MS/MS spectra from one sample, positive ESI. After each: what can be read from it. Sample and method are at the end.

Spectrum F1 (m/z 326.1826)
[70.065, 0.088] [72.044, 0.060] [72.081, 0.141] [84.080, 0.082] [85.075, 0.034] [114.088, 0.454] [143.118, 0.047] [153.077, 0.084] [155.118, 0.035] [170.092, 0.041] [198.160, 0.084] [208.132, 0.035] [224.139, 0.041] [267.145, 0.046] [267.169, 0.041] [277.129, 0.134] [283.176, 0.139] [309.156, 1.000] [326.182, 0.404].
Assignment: Mass differences fit NH3 to 309.156, HNCO to 283.176. Peaks explained: 309.156 C14H21N4O4+, 72.081 C4H10N+. Likely formula C14H23N5O4 ([M+H]+, ion C14H24N5O4+). RT 7.6 min.

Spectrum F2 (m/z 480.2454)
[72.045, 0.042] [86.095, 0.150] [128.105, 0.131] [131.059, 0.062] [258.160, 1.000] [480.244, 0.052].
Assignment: Low-mass fragments fit 131.059 C8H7N2+. Ranked ion formulas (unconfirmed): C22H34N5O7+ (77% of fragment height). RT 7.6 min.

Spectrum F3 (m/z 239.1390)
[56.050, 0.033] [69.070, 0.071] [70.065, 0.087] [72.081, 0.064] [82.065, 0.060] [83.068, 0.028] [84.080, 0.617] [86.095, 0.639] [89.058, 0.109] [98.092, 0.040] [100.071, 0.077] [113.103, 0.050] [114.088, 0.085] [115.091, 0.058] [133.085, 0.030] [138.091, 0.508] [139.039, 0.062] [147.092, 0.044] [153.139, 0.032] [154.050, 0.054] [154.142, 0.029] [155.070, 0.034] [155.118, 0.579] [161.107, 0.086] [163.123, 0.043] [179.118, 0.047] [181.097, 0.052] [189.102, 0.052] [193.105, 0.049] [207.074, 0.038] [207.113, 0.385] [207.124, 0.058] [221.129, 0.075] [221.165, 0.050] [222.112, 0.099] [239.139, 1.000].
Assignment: Mass differences fit NH3 to 222.112, H2O to 221.129, CH4O to 207.113. Peaks explained: 155.118 C8H15N2O+, 138.091 C8H12NO+, 86.095 C5H12N+, 84.080 C5H10N+. Likely formula C12H18N2O3 ([M+H]+, ion C12H19N2O3+). RT 7.6 min.

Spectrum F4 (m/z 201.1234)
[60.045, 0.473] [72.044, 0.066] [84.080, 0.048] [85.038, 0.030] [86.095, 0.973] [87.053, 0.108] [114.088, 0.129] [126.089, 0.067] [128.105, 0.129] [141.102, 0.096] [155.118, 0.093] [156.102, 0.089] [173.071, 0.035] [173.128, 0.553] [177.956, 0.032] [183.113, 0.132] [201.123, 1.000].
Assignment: Mass differences fit H2O to 183.113, CO to 173.128. Main product ions: 173.128 C8H17N2O2+, 86.095 C5H12N+, 60.045 C2H6NO+. Likely formula C9H16N2O3 ([M+H]+, ion C9H17N2O3+). Likely class: Carboxylic acids and derivatives. RT 7.6 min.
Chance of each structure: CC(C)CC1N=C(O)C(CO)N=C1O as [M+H]+ 30%; Cyclo-(Ile-Ser), CCC(C)C1NC(=O)C(CO)NC1=O as [M+H]+ 14%; Serylleucine, CC(C)CC(NC(=O)C(N)CO)C(=O)O as [M+H-H2O]+ 5%; none of these 51%

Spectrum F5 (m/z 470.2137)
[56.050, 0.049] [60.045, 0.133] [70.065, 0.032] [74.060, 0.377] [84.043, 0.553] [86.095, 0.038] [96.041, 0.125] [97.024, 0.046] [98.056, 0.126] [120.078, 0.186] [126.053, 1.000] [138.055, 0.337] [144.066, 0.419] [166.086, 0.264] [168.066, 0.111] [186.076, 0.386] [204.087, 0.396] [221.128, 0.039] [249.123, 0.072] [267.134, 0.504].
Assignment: Mass differences fit C8H13NO5 to 267.134. Assigned ions: 267.134 C13H19N2O4+, 204.087 C8H14NO5+, 144.066 C6H10NO3+, 84.043 C4H6NO+. Likely formula C21H31N3O9 ([M+H]+, ion C21H32N3O9+). Likely class: Carboxylic acids and derivatives. RT 7.7 min.
Chance of each structure for C21H31N3O9 [M+H]+: CC(=O)NC1C(OC(C)C(N)C(=O)NC(Cc2ccccc2)C(=O)O)OC(CO)C(O)C1O (in silico) 22%; none of these 78%

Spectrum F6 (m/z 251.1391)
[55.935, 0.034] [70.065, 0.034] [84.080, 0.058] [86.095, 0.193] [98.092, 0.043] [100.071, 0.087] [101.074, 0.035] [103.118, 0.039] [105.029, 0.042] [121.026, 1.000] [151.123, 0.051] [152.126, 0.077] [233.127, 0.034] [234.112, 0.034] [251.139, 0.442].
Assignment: The ion is C13H19N2O3+. This ion alone may not settle the call. Much of the strong signal is not assigned to this ion. RT 7.7 min.

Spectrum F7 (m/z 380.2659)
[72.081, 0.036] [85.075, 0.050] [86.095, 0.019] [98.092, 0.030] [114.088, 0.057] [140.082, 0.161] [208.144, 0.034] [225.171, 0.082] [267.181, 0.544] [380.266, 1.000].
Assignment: Low-mass fragments fit 72.081 C4H10N+. RT 7.7 min.

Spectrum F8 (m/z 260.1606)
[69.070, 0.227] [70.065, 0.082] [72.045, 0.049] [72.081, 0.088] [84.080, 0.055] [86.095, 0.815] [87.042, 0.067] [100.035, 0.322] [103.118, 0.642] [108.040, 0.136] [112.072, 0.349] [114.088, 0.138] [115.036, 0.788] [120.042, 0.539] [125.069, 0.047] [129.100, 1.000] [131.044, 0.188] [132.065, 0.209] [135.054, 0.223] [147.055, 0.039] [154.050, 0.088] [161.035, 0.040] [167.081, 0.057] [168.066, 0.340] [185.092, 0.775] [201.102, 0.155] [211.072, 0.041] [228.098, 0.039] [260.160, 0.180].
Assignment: Tentative composition C11H22N3O4+. This ion alone may not settle the call. RT 7.7 min.

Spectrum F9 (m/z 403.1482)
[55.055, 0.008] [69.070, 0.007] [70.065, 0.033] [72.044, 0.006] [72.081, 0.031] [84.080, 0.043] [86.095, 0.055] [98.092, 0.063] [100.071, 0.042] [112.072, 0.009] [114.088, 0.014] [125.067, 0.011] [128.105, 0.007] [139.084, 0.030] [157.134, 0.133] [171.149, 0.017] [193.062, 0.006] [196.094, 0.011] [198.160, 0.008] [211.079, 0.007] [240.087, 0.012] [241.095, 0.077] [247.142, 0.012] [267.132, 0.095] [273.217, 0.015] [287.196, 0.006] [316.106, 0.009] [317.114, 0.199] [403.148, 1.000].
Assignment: Mass differences fit C6H10O5 to 241.095. Low-mass fragments fit 72.081 C4H10N+, 70.065 C4H8N+. Possible markers: 70.065 (proline immonium). RT 7.7 min.

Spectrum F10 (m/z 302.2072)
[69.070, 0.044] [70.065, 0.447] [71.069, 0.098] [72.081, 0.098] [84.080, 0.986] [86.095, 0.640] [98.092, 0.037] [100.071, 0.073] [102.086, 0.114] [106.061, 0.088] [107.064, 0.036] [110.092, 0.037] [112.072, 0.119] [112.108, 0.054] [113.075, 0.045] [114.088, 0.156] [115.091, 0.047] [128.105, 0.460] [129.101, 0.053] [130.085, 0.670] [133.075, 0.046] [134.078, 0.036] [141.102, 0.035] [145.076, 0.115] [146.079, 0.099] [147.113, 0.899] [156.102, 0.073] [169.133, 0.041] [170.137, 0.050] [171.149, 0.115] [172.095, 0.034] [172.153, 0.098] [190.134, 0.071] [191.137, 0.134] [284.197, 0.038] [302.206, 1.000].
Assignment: Tentative composition C14H28N3O4+. This spectrum alone may not be enough to confirm it. RT 7.7 min.

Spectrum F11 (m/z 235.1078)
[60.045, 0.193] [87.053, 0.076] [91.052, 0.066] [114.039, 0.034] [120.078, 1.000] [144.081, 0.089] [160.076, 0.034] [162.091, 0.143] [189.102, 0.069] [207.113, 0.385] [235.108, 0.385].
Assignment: Mass differences fit CO to 207.113. Peaks explained: 207.113 C11H15N2O2+, 60.045 C2H6NO+. Likely formula C12H14N2O3 ([M+H]+, ion C12H15N2O3+). RT 7.7 min.

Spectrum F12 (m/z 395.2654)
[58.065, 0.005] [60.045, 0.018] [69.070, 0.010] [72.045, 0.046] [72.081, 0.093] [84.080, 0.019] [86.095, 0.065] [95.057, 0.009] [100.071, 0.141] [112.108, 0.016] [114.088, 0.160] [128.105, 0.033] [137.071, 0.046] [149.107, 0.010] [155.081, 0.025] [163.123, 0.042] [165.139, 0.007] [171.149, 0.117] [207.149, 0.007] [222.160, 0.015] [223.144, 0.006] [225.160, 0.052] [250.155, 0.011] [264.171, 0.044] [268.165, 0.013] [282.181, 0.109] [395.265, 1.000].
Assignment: Low-mass fragments fit 72.081 C4H10N+, 72.045 C3H6NO+, 69.070 C5H9+. RT 7.8 min.

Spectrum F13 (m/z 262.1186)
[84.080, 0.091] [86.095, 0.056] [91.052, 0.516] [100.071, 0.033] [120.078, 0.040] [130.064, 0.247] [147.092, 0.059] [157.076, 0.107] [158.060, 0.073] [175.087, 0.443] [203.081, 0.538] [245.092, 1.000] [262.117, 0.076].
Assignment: Mass differences fit NH3 to 245.092. Fragments: 245.092 C13H13N2O3+, 203.081 C11H11N2O2+, 175.087 C10H11N2O+, 157.076 C10H9N2+, 130.064 C9H8N+, 84.080 C5H10N+. Likely formula C13H15N3O3 ([M+H]+, ion C13H16N3O3+). RT 7.8 min.
Chance of each structure for C13H15N3O3 [M+H]+: 2-[(2S,5S)-5-benzyl-3,6-dioxopiperazin-2-yl]acetamide, NC(=O)CC1NC(=O)C(Cc2ccccc2)NC1=O (in silico) 21%; none of these 79%

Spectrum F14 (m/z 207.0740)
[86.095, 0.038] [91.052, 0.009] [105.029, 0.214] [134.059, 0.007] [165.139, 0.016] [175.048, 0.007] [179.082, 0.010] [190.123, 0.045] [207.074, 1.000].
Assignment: Fragment formulas: 105.029 C2H5N2O3+, 86.095 C5H12N+. Likely formula C8H12N2O3 ([M+Na]+, ion C8H12N2NaO3+). RT 7.9 min.
Chance of each structure for C8H12N2O3 [M+Na]+: barbital, CCC1(CC)C(=O)NC(=O)NC1=O 18%; none of these 82%

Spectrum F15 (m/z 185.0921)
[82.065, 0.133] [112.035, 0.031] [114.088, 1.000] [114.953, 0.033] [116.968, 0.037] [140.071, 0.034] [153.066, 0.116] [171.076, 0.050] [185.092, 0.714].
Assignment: Mass differences fit CH4O to 153.066. Tentative composition C8H13N2O3+. This ion alone may not settle the call. Much of the strong signal is not assigned to this ion. RT 7.9 min.

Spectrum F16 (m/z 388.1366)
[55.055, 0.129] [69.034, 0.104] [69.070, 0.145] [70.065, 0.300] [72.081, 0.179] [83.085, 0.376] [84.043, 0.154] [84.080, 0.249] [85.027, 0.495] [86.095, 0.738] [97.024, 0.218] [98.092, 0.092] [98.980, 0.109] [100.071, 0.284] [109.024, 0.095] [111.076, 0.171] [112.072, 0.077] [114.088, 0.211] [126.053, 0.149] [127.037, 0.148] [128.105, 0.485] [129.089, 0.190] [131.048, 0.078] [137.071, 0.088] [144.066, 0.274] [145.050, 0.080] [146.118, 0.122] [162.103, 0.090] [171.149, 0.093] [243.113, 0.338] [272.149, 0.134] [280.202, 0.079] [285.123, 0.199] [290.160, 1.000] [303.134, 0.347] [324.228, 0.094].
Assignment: Low-mass fragments fit 131.048 C9H7O+, 83.085 C6H11+, 72.081 C4H10N+, 70.065 C4H8N+, 69.070 C5H9+, 69.034 C4H5O+. Possible markers: 70.065 (proline immonium). RT 7.9 min.

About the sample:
Organism: Caenorhabditis elegans
Mass spectrometer: Q Exactive HF
Study design: Comparative metabolomics of C. elegans mutants lacking lysosome-related organelles (glo-1) or carboxylesterases (cest genes) against wild type, to find which modular ascarosides and glucosides depend on them. Worm body (endo) and spent medium (exo) extracts were analysed.
Genotype: cest-33 mutant
Method: positive ion mode
Material: spent medium (exo-metabolome)
Study: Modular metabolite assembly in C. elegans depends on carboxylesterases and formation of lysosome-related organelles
